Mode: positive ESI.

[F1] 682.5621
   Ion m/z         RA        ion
   205.000        6.9
   205.076       13.5
   205.085       30.7 C12H13O3+
   205.101        6.2  C16H13+
   205.171        6.6
   284.070       19.8
   370.722        6.2
   409.293       12.6
   411.311       57.6 C24H43O5+
   453.800        6.8
   537.544        5.9
   549.488      100.0 C35H65O4+ (loss of C5H11NO3)
   608.339        6.2
   645.942        7.8
Call: Tentatively CCCCCCCCC=CCCCCCCCC(=O)OCC(COC(=O)O)OC(=O)CCCCCCCC=CCCCCCCCC or a related isomer (C40H72O7, [M+NH4]+). Likely class: Glycerolipids. Retention time: 35.7 min.

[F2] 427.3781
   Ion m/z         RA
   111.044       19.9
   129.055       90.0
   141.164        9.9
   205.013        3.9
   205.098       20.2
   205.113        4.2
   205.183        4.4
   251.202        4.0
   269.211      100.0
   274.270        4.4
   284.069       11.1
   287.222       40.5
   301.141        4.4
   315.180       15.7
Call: Tentative formulas, best first: C26H51O4+ (49% of fragment height). If right, neutral C26H50O4, [M+H]+. If C26H51O4+: assigned ions: 287.222 C16H31O4+, 269.211 C16H29O3+, 141.164 C10H21+, 129.055 C6H9O3+, 111.044 C6H7O2+. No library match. Retention time: 37.7 min.

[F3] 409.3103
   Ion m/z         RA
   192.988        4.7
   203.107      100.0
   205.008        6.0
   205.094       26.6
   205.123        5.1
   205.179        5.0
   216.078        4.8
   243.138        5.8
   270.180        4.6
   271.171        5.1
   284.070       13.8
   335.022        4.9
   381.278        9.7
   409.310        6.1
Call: Tentative formulas, best first: C28H41O2+ (26% of fragment height). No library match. Retention time: 38.0 min.

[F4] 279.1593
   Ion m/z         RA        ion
    71.952        5.5
    74.106        6.9
    83.894        5.6
    84.871        5.5
   126.960        6.1
   149.023      100.0
   154.867        6.3
   167.034       10.4 C8H7O4+ (loss of C8H16)
   169.840        6.2
   174.953       12.4
   205.009        6.6
   205.095       36.9
   205.181        7.7
   211.203        5.9
Call: Ion C16H23O4+, likely [M+H]+ of C16H22O4; structure open. A better scan would help confirm this. Retention time: 38.7 min.

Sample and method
Species: Chlorella sorokiniana
Acquired on: LTQ Orbitrap
Preparation in this study: Microalgal cultures extracted with ethyl acetate, methanol, butanol, butanol:dichloromethane (1:1) or acetonitrile; analysed by LC-MS on an LTQ Orbitrap.
Run details: extract: methanol; material: culture
Title: Thesis - Chapter 3: Extraction Solvent
Repository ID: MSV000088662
